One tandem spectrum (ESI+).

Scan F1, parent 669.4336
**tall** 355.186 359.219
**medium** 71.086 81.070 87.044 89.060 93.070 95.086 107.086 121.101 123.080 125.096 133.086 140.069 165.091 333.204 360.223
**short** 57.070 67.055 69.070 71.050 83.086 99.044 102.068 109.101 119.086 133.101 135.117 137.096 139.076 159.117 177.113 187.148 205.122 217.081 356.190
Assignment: By mass alone: 133.101 C10H13+, 121.101 C9H13+, 109.101 C8H13+, 107.086 C8H11+, 95.086 C7H11+, 93.070 C7H9+, 89.060 C4H9O2+, 87.044 C4H7O2+, 81.070 C6H9+, 71.086 C5H11+, 69.070 C5H9+, 57.070 C4H9+. Commonly read as 89.060 (polyethylene glycol unit), though other structures fit. No formula scored well. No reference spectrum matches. RT 240 s.

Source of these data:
Organism: Homo sapiens
Instrument: Q Exactive
Sample metadata: extract: ethanol-water (9:1); time: day 9; method: C18 reverse phase, positive ESI, Q Exactive; material: feces
